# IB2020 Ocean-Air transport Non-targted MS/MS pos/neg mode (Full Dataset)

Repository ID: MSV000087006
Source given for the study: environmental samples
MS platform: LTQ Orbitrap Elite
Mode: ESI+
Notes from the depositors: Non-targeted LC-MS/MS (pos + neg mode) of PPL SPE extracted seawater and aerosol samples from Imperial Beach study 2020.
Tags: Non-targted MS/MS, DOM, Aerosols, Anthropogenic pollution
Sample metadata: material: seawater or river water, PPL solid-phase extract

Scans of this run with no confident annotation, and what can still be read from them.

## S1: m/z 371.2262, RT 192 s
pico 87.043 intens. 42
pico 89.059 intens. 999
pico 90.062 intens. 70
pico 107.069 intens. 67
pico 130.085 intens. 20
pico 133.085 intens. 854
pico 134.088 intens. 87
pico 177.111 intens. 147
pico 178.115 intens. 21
[M+H]+ of C16H34O9; best candidate, uncertain: Octaethylene glycol, OCCOCCOCCOCCOCCOCCOCCOCCO. (p = 0.57).
Annotated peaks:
  m/z 87.043 C4H7O2+
  m/z 89.059 C4H9O2+
  m/z 107.069 C4H11O3+
  m/z 133.085 C6H13O3+
  m/z 177.111 C8H17O4+
Candidates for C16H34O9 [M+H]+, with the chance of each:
  Octaethylene glycol, OCCOCCOCCOCCOCCOCCOCCOCCO: 0.57
  none of these: 0.43

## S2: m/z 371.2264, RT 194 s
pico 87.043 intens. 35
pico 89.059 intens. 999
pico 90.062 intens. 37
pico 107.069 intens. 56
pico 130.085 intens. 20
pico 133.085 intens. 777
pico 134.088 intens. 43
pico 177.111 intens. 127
[M+H]+ of C16H34O9; best candidate, uncertain: Octaethylene glycol, OCCOCCOCCOCCOCCOCCOCCOCCO. (p = 0.57).
Annotated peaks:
  m/z 89.059 C4H9O2+
  m/z 107.069 C4H11O3+
  m/z 133.085 C6H13O3+
  m/z 177.111 C8H17O4+
Candidates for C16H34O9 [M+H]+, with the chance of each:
  Octaethylene glycol, OCCOCCOCCOCCOCCOCCOCCOCCO: 0.57
  none of these: 0.43

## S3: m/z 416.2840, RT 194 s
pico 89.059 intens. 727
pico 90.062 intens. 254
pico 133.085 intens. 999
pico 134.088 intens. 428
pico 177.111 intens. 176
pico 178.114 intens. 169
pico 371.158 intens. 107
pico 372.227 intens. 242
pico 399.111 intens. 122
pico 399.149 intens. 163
C18H42NO9+; most likely C18H38O9 as [M+NH4]+. No structure assigned. Likely class: Organooxygen compounds. (p = 0.76).
Annotated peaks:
  m/z 89.059 C4H9O2+
  m/z 133.085 C6H13O3+
  m/z 177.111 C8H17O4+
Candidates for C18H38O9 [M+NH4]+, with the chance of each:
  3,6,9,12,15,18,21,24-octaoxahexacosan-1-ol, CCOCCOCCOCCOCCOCCOCCOCCOCCO: 0.48
  OCCOCCOCCOCCCCOCCOCCOCCOCCO: 0.06
  none of these: 0.46

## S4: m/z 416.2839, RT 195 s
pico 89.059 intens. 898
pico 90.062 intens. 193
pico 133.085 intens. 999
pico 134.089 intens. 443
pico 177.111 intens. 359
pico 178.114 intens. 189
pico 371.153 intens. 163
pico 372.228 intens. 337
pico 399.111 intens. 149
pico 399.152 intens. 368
C18H42NO9+; most likely C18H38O9 as [M+NH4]+. No structure assigned. Likely class: Organooxygen compounds. (p = 0.77).
Annotated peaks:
  m/z 89.059 C4H9O2+
  m/z 133.085 C6H13O3+
  m/z 177.111 C8H17O4+
Candidates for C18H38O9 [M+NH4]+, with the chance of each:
  3,6,9,12,15,18,21,24-octaoxahexacosan-1-ol, CCOCCOCCOCCOCCOCCOCCOCCOCCO: 0.48
  OCCOCCOCCOCCCCOCCOCCOCCOCCO: 0.06
  none of these: 0.46

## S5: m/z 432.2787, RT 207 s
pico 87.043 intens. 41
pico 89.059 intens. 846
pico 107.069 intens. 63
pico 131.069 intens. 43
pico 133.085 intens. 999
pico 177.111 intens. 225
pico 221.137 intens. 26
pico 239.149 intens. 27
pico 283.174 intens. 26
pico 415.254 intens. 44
[M+NH4]+ of C18H38O10, probably Nonaethylene glycol, OCCOCCOCCOCCOCCOCCOCCOCCOCCO. (p = 0.88).
Annotated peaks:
  m/z 87.043 C4H7O2+
  m/z 89.059 C4H9O2+ (*CCOCCO)
  m/z 107.069 C4H11O3+ (*OCCOCCO)
  m/z 131.069 C6H11O3+
  m/z 133.085 C6H13O3+ (*CCOCCOCCO)
  m/z 177.111 C8H17O4+ (*CCOCCOCCOCCO)
Candidates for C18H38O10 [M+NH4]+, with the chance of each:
  Nonaethylene glycol, OCCOCCOCCOCCOCCOCCOCCOCCOCCO: 0.88
  none of these: 0.12

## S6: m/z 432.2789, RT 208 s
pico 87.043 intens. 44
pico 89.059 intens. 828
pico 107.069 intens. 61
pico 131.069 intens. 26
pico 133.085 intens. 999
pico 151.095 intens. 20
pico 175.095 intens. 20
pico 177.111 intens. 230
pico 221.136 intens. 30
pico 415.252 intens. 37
[M+NH4]+ of C18H38O10, probably Nonaethylene glycol, OCCOCCOCCOCCOCCOCCOCCOCCOCCO. Likely class: Organooxygen compounds. (p = 0.88).
Annotated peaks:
  m/z 87.043 C4H7O2+
  m/z 89.059 C4H9O2+ (*CCOCCO)
  m/z 107.069 C4H11O3+ (*OCCOCCO)
  m/z 133.085 C6H13O3+ (*CCOCCOCCO)
  m/z 177.111 C8H17O4+ (*CCOCCOCCOCCO)
Candidates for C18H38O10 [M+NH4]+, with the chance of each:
  Nonaethylene glycol, OCCOCCOCCOCCOCCOCCOCCOCCOCCO: 0.88
  none of these: 0.12

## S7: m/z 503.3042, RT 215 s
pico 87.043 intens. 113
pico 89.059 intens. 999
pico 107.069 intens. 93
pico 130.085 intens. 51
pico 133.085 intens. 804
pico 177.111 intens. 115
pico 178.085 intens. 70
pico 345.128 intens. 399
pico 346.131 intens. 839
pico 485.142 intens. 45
[M+H]+ of C22H46O12, probably undecaethylene glycol, OCCOCCOCCOCCOCCOCCOCCOCCOCCOCCOCCO. (p = 0.77).
Annotated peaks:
  m/z 87.043 C4H7O2+
  m/z 89.059 C4H9O2+ (*CCOCCO)
  m/z 107.069 C4H11O3+ (*OCCOCCO)
  m/z 133.085 C6H13O3+ (*CCOCCOCCO)
  m/z 177.111 C8H17O4+ (*CCOCCOCCOCCO)
Candidates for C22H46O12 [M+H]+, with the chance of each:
  undecaethylene glycol, OCCOCCOCCOCCOCCOCCOCCOCCOCCOCCOCCO: 0.77
  none of these: 0.23

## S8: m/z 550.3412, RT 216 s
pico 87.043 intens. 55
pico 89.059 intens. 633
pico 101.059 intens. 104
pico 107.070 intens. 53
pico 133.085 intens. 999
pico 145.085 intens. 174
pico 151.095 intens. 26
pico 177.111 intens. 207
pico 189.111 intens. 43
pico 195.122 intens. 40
Tentatively OCCOCCOCCOCC(COCCOCCO)(COCCOCCO)COCCOCCO or a related isomer (C23H48O13, [M+NH4]+). (p = 0.52).
Annotated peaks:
  m/z 87.043 C4H7O2+
  m/z 89.059 C4H9O2+
  m/z 101.059 C5H9O2+
  m/z 107.070 C4H11O3+
  m/z 133.085 C6H13O3+
  m/z 145.085 C7H13O3+
  m/z 177.111 C8H17O4+
  m/z 189.111 C9H17O4+

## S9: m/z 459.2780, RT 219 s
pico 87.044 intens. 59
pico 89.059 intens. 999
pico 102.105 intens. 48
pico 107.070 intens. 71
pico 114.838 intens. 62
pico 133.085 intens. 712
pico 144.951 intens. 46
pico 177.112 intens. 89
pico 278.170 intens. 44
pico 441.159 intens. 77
[M+H]+ of C20H42O11, probably decaethylene glycol, OCCOCCOCCOCCOCCOCCOCCOCCOCCOCCO. A better scan would help confirm this. (p = 0.77).
Annotated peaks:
  m/z 87.044 C4H7O2+
  m/z 89.059 C4H9O2+ (*CCOCCO)
  m/z 107.070 C4H11O3+ (*OCCOCCO)
  m/z 133.085 C6H13O3+ (*CCOCCOCCO)
Candidates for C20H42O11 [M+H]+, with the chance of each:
  decaethylene glycol, OCCOCCOCCOCCOCCOCCOCCOCCOCCOCCO: 0.77
  none of these: 0.23

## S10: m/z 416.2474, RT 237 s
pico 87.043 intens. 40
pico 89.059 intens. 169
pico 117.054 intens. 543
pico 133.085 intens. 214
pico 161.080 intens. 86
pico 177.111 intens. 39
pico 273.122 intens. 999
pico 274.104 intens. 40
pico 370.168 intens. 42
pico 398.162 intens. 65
Tentative composition C17H38NO10+. A better scan would help confirm this.

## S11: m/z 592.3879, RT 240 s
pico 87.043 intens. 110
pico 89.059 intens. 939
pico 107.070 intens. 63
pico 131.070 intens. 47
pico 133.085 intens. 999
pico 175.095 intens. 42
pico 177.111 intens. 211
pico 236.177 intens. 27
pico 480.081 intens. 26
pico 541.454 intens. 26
C26H58NO13+; most likely C26H54O13 as [M+NH4]+. No structure assigned. (p = 0.75).
Annotated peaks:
  m/z 87.043 C4H7O2+
  m/z 89.059 C4H9O2+
  m/z 107.070 C4H11O3+
  m/z 131.070 C6H11O3+
  m/z 133.085 C6H13O3+
  m/z 175.095 C8H15O4+
  m/z 177.111 C8H17O4+
Candidates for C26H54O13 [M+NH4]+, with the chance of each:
  CCOCCOCCOCCOCCOCCOCCOCCOCCOCCOCCOCCOCCO: 0.43
  OCCOCCOCCOCCOCCOCCCCOCCOCCOCCOCCOCCOCCO: 0.05
  none of these: 0.52

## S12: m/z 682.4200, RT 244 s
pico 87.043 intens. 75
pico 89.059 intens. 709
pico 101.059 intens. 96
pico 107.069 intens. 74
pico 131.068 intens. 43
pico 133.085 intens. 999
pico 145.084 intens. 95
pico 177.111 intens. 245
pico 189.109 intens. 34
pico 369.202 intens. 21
C29H64NO16+; most likely C29H60O16 as [M+NH4]+. No structure assigned. (p = 0.79).
Annotated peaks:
  m/z 87.043 C4H7O2+
  m/z 89.059 C4H9O2+
  m/z 101.059 C5H9O2+
  m/z 107.069 C4H11O3+
  m/z 133.085 C6H13O3+
  m/z 145.084 C7H13O3+
  m/z 177.111 C8H17O4+
Candidates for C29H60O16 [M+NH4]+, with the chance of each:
  OCCOCCOCCOCCOCCOCCOCCOCC(O)COCCOCCOCCOCCOCCOCCO (in silico): 0.09
  COC(O)COCCOCCOCCOCCOCCOCCOCCOCCOCCOCCOCCOCCOCCO: 0.05
  OCCOCCOCCOCCOCCOCCOCC(O)CC(O)COCCOCCOCCOCCOCCOCCO (in silico): 0.03
  none of these: 0.83

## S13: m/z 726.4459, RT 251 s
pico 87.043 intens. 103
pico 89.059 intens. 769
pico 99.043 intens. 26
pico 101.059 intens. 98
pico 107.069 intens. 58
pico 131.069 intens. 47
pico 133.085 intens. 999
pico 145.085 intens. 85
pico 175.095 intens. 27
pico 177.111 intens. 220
C31H68NO17+; most likely C31H64O17 as [M+NH4]+. No structure assigned. Likely class: Glycerolipids. (p = 0.81).
Annotated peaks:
  m/z 87.043 C4H7O2+
  m/z 89.059 C4H9O2+
  m/z 101.059 C5H9O2+
  m/z 107.069 C4H11O3+
  m/z 131.069 C6H11O3+
  m/z 133.085 C6H13O3+
  m/z 145.085 C7H13O3+
  m/z 177.111 C8H17O4+
Candidates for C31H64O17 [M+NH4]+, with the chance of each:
  OCCOCCOCCOCCOCCOCCOCCOCC(O)COCCOCCOCCOCCOCCOCCOCCO (in silico): 0.07
  OCCOCCOCCOCCOCCOCCOCCOCCOCC(O)COCCOCCOCCOCCOCCOCCO (in silico): 0.03
  none of these: 0.90

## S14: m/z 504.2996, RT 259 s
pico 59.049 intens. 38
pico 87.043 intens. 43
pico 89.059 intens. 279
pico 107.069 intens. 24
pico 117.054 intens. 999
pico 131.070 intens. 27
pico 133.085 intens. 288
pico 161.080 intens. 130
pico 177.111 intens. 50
[M+NH4]+ of C21H42O12, probably COC(=O)COCCOCCOCCOCCOCCOCCOCCOCCOCCO. (p = 0.79).
Annotated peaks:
  m/z 87.043 C4H7O2+
  m/z 89.059 C4H9O2+ (*CCOCCO)
  m/z 117.054 C5H9O3+
  m/z 133.085 C6H13O3+ (*CCOCCOCCO)
  m/z 161.080 C7H13O4+
  m/z 177.111 C8H17O4+ (*CCOCCOCCOCCO)
Candidates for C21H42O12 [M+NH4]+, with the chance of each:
  COC(=O)COCCOCCOCCOCCOCCOCCOCCOCCOCCO: 0.79
  none of these: 0.21

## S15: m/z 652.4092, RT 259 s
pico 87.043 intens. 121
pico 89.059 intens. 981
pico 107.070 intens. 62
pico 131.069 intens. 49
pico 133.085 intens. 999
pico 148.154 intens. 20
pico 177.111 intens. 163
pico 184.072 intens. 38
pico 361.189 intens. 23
[M+NH4]+ of C28H58O15, probably HO-PEG14-OH, OCCOCCOCCOCCOCCOCCOCCOCCOCCOCCOCCOCCOCCOCCO. (p = 0.86).
Annotated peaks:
  m/z 87.043 C4H7O2+
  m/z 89.059 C4H9O2+ (*CCOCCO)
  m/z 107.070 C4H11O3+ (*OCCOCCO)
  m/z 131.069 C6H11O3+
  m/z 133.085 C6H13O3+ (*CCOCCOCCO)
  m/z 177.111 C8H17O4+ (*CCOCCOCCOCCO)
Candidates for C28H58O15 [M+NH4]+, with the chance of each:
  HO-PEG14-OH, OCCOCCOCCOCCOCCOCCOCCOCCOCCOCCOCCOCCOCCOCCO: 0.86
  none of these: 0.14

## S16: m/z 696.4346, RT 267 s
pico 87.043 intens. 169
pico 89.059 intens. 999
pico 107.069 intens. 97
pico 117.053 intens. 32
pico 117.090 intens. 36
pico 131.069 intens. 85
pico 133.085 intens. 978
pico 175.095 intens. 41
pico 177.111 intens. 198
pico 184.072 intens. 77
[M+NH4]+ of C30H62O16, probably HO-PEG15-OH, OCCOCCOCCOCCOCCOCCOCCOCCOCCOCCOCCOCCOCCOCCOCCO. Likely class: Organooxygen compounds. (p = 0.89).
Annotated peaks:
  m/z 87.043 C4H7O2+
  m/z 89.059 C4H9O2+ (*CCOCCO)
  m/z 107.069 C4H11O3+ (*OCCOCCO)
  m/z 131.069 C6H11O3+
  m/z 133.085 C6H13O3+ (*CCOCCOCCO)
  m/z 175.095 C8H15O4+
  m/z 177.111 C8H17O4+ (*CCOCCOCCOCCO)
Candidates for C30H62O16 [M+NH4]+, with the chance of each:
  HO-PEG15-OH, OCCOCCOCCOCCOCCOCCOCCOCCOCCOCCOCCOCCOCCOCCOCCO: 0.89
  none of these: 0.11

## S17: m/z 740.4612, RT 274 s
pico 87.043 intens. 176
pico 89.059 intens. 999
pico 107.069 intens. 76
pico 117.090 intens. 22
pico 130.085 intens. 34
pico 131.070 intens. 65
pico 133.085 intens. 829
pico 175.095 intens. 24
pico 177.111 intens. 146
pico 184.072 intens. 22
[M+NH4]+ of C32H66O17, probably HO-PEG16-OH, OCCOCCOCCOCCOCCOCCOCCOCCOCCOCCOCCOCCOCCOCCOCCOCCO. (p = 0.84).
Annotated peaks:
  m/z 87.043 C4H7O2+
  m/z 89.059 C4H9O2+ (*CCOCCO)
  m/z 107.069 C4H11O3+ (*OCCOCCO)
  m/z 131.070 C6H11O3+
  m/z 133.085 C6H13O3+ (*CCOCCOCCO)
  m/z 177.111 C8H17O4+ (*CCOCCOCCOCCO)
Candidates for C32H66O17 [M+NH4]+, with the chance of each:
  HO-PEG16-OH, OCCOCCOCCOCCOCCOCCOCCOCCOCCOCCOCCOCCOCCOCCOCCOCCO: 0.84
  none of these: 0.16

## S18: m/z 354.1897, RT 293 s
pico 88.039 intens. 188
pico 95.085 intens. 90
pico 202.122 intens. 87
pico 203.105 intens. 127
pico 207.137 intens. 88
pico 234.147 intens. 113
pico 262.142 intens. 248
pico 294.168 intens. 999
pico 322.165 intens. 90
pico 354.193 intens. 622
Mass differences fit C2H4O2 to 294.168. Formula candidates: C18H28NO6+, score 0.75. Assuming C18H28NO6+: fragment formulas: 294.168 C16H24NO4+, 262.142 C15H20NO3+, 234.147 C14H20NO2+, 207.137 C13H19O2+, 203.105 C13H15O2+, 202.122 C13H16NO+, 95.085 C7H11+. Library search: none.

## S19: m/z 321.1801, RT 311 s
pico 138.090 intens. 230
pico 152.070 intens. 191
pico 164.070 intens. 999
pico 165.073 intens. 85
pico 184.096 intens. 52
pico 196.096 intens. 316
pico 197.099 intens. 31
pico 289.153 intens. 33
Tentative composition C17H25N2O4+. A better scan would help confirm this. (p = 0.86).
Annotated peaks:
  m/z 138.090 C8H12NO+
  m/z 152.070 C8H10NO2+
  m/z 164.070 C9H10NO2+
  m/z 184.096 C9H14NO3+
  m/z 196.096 C10H14NO3+

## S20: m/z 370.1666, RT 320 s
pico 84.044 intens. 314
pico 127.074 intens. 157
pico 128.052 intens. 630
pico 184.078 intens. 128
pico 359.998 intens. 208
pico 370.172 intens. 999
C18H28NO5S+; most likely C18H27NO5S as [M+H]+. No structure assigned. A better scan would help confirm this. (p = 0.78).
Annotated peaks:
  m/z 84.044 C4H6NO+
  m/z 127.074 C7H11O2+
  m/z 128.052 C6H10NS+
  m/z 184.078 C9H14NOS+

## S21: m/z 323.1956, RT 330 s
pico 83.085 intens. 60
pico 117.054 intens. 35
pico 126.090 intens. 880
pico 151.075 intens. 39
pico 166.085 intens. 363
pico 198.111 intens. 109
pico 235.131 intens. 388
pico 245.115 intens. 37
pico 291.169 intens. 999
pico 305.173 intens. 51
C17H27N2O4+; most likely C17H26N2O4 as [M+H]+. No structure assigned. (p = 0.72).
Annotated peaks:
  m/z 83.085 C6H11+
  m/z 126.090 C7H12NO+
  m/z 166.085 C9H12NO2+
  m/z 198.111 C10H16NO3+
  m/z 235.131 C14H19O3+
  m/z 291.169 C16H23N2O3+

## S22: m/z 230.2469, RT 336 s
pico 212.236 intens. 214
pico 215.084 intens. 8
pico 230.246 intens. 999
C14H32NO+; most likely C14H31NO as [M+H]+. No structure assigned. A better scan would help confirm this. (p = 0.76).
Annotated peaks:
  m/z 212.236 C14H30N+
  m/z 230.246 C14H32NO+ (precursor)
Candidates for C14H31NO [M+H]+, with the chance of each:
  14-aminotetradecan-1-ol, NCCCCCCCCCCCCCCO: 0.25
  12-(dimethylamino)dodecan-6-ol, CCCCCC(O)CCCCCCN(C)C: 0.12
  1-(dimethylamino)dodecan-2-ol, CCCCCCCCCCC(O)CN(C)C: 0.04
  none of these: 0.59

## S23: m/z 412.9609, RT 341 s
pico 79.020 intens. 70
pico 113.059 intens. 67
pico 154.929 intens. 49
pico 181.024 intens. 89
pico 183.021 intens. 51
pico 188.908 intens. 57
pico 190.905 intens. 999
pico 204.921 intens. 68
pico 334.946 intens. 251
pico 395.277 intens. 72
Reads as inorganic or metal-containing ion. (p = 0.80)

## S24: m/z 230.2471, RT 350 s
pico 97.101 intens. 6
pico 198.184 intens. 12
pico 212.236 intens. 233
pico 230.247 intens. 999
C14H32NO+; most likely C14H31NO as [M+H]+. No structure assigned. (p = 0.74).
Annotated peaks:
  m/z 212.236 C14H30N+
  m/z 230.247 C14H32NO+ (precursor)
Candidates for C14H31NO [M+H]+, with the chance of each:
  12-(dimethylamino)dodecan-6-ol, CCCCCC(O)CCCCCCN(C)C: 0.27
  1-(dimethylamino)dodecan-2-ol, CCCCCCCCCCC(O)CN(C)C: 0.07
  14-aminotetradecan-1-ol, NCCCCCCCCCCCCCCO: 0.06
  none of these: 0.60

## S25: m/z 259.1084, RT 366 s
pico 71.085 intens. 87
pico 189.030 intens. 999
Formula candidates: C12H20O4P+, score 0.60; C17H16NaO+, score 0.14. The first would be C12H19O4P as [M+H]+. Assuming C12H20O4P+: main product ions: 189.030 C7H10O4P+, 71.085 C5H11+. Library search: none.

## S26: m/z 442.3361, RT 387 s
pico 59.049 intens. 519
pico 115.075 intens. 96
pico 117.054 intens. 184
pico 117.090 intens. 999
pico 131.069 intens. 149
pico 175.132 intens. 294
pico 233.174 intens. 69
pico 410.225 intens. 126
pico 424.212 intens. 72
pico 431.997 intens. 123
[M+NH4]+ of C21H44O8, probably PPG (7), CC(O)COC(C)COC(C)COC(C)COC(C)COC(C)COC(C)CO. (p = 0.82).
Annotated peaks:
  m/z 59.049 C3H7O+
  m/z 115.075 C6H11O2+
  m/z 117.054 C5H9O3+
  m/z 117.090 C6H13O2+
  m/z 131.069 C6H11O3+
  m/z 175.132 C9H19O3+
  m/z 233.174 C12H25O4+
Candidates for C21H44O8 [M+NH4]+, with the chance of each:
  PPG (7), CC(O)COC(C)COC(C)COC(C)COC(C)COC(C)COC(C)CO: 0.82
  CC(O)COCC(C)OCC(C)OCC(C)OCC(C)OCC(C)OCC(C)O: 0.03
  none of these: 0.15

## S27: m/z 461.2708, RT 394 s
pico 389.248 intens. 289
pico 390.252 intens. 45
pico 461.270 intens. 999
C21H42NaO9+; most likely C21H42O9 as [M+Na]+. No structure assigned. A better scan would help confirm this. (p = 0.92).
Annotated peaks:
  m/z 389.248 C18H38NaO7+
  m/z 461.270 C21H42NaO9+ (precursor)
Candidates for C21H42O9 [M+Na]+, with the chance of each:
  CCCCCCOCCOCCOCCOCCOCCOCCOCCC(=O)O: 0.42
  CC(O)COC(C)COC(C)COC(C)COC(C)COC(C)COCCC(=O)O: 0.06
  none of these: 0.52

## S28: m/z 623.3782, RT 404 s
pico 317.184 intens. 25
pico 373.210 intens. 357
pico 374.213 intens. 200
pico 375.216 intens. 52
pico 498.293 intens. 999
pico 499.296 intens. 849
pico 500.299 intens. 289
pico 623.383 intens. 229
Tentative composition C35H51N4O6+. (p = 0.57).
Annotated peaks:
  m/z 373.210 C21H29N2O4+
  m/z 374.213 C16H30N4O6+•
  m/z 498.293 C28H40N3O5+
  m/z 623.383 C35H51N4O6+ (precursor)

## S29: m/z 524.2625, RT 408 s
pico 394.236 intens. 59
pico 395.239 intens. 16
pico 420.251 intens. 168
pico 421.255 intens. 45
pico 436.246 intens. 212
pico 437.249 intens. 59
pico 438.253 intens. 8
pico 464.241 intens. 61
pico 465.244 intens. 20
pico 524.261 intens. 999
Tentative composition C30H38NO7+. (p = 0.69).
Annotated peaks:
  m/z 394.236 C25H32NO3+
  m/z 420.251 C27H34NO3+
  m/z 436.246 C27H34NO4+
  m/z 464.241 C28H34NO5+
  m/z 524.261 C30H38NO7+ (precursor)

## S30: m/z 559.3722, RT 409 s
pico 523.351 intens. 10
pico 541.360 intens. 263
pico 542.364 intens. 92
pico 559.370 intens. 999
Tentative composition C32H51N2O6+. (p = 0.57).
Annotated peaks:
  m/z 541.360 C32H49N2O5+
  m/z 559.370 C32H51N2O6+ (precursor)
Candidates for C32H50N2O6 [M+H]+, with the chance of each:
  CC1CC(C)CC(C)C(O)C(C#N)=CC=CCC(C2CCCC2C(=O)N2CCOCC2)OC(=O)CC(O)C(C)C1: 0.12
  CC1(C)CC(C(CC(=O)O)NC(=O)CON=C2C=C3CCC4C(CCC5(C)C4CCC5(C)O)C3(C)CC2)CCO1: 0.04
  none of these: 0.84
